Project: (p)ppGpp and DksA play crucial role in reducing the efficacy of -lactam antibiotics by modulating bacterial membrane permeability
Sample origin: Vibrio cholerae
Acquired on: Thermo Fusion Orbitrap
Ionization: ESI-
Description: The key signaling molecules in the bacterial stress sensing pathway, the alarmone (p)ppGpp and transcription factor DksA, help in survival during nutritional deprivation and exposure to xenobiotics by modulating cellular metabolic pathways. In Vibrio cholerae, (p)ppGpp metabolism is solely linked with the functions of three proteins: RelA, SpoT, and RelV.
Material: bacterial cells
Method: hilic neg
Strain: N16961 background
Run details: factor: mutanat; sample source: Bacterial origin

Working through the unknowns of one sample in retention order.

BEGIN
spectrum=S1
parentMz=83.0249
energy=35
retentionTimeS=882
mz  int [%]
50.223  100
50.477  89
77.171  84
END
Ion formula probably C3H3N2O-. A better scan would help confirm this. Some main peaks are unassigned, so the spectrum may be mixed.

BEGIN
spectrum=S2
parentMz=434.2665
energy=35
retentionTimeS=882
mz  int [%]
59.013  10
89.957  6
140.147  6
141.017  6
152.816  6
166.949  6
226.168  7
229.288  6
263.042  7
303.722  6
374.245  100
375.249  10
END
Ion formula probably C23H36N3O5-. A better scan would help confirm this.

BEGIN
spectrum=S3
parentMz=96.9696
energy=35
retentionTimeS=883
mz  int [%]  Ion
60.966  7
60.993  100  CHO3-
76.037  8
78.959  65  CClO2-
81.883  7
END
Ion CH2ClO3-, likely [M-H]- of CH3ClO3; structure open. A better scan would help confirm this.
Chance of each structure: 28% chloromethanetriol, OC(O)(O)Cl as [M-H]-; 6% Carbonic acid, O=C(O)O as [M+Cl]-; 66% not listed

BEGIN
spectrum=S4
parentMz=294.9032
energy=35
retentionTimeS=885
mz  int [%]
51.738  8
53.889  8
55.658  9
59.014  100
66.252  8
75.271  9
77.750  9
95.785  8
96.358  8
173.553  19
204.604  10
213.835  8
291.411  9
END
Probably not a sample metabolite as such: salt cluster ion, C4H6O8ClK2-. A better scan would help confirm this.

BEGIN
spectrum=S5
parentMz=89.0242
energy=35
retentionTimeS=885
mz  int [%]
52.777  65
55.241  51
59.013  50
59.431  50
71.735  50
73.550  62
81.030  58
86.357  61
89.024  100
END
Ion formula C3H5O3-; adduct and structure open. Possibly formed in the source. Some main peaks are unassigned, so the spectrum may be mixed.

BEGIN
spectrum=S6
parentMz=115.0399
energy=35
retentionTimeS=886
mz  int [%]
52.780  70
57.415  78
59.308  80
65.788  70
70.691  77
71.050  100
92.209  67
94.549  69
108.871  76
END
Ion formula C5H7O3-; adduct and structure open. A better scan would help confirm this. Some main peaks are unassigned, so the spectrum may be mixed. The spectrum may be mixed.

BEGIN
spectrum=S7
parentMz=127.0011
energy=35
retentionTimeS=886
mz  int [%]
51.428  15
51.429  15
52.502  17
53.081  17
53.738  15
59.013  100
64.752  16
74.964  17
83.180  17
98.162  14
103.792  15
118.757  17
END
Ion formula probably C3H4NaO4-. Another ion of the same compound would help confirm this. Some main peaks are unassigned, so the spectrum may be mixed.

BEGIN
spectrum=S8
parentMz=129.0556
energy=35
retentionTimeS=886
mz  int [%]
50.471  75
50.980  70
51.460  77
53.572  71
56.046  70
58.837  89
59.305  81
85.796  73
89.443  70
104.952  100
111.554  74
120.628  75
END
Ion formula probably C6H9O3-. A better scan would help confirm this. Some main peaks are unassigned, so the spectrum may be mixed.

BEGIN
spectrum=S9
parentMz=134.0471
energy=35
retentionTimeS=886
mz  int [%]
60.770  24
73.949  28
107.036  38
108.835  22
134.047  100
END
Ion formula C5H4N5-; adduct and structure open. A better scan would help confirm this.

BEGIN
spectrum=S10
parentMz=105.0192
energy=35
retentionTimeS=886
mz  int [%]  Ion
59.014  100  C2H3O2-
59.068  1
87.942  1
END
Ion formula probably C3H5O4-.

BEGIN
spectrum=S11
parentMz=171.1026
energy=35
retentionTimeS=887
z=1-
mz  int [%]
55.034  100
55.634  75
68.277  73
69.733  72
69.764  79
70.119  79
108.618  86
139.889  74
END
Ion formula probably C9H15O3-. A better scan would help confirm this. Some main peaks are unassigned, so the spectrum may be mixed.

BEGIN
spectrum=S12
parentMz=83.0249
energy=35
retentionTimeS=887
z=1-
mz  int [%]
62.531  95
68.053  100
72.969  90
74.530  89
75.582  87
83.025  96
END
Ion formula probably C3H3N2O-. A better scan would help confirm this. Some main peaks are unassigned, so the spectrum may be mixed.

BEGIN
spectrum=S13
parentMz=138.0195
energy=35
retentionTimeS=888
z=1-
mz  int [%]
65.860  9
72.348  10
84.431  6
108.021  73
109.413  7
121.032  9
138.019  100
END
Ion formula C6H4NO3-; adduct and structure open. A better scan would help confirm this.

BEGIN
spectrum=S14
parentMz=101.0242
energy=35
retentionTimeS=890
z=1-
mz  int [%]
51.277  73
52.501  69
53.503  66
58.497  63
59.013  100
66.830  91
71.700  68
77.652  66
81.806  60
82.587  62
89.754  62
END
Ion formula C4H5O3-; adduct and structure open. A better scan would help confirm this. Some main peaks are unassigned, so the spectrum may be mixed.

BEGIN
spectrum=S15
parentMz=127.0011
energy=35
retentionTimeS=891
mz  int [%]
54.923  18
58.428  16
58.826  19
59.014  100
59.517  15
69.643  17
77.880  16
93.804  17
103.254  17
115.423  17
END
Ion formula probably C3H4NaO4-. Another ion of the same compound would help confirm this. Some main peaks are unassigned, so the spectrum may be mixed.

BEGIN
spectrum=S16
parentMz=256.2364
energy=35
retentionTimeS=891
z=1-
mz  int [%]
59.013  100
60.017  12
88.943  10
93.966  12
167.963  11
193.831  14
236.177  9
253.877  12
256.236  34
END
Ion C16H31O2-, likely [M-H]- of C16H32O2; structure open. The selected precursor is its M+1 isotope peak.

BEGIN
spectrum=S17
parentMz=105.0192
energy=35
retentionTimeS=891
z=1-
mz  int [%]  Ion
59.014  100  C2H3O2-
74.237  1
74.394  1
77.180  1
END
Ion formula C3H5O4-; adduct and structure open. A better scan would help confirm this.

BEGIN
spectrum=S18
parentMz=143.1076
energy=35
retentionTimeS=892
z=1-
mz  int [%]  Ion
50.060  3
59.014  100  C2H3O2-
91.085  3
95.013  3
119.983  4
143.107  28  C8H15O2- (precursor)
END
Ion C8H15O2-, likely [M-H]- of C8H16O2; structure open.
Chance of each structure for C8H16O2 [M-H]-: 25% Hexyl acetate, CCCCCCOC(C)=O; 75% not listed

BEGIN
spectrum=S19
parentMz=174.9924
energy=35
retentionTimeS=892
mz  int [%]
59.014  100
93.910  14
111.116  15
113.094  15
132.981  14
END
Precursor loses C2H2O to 132.981. Formula: undetermined. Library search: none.
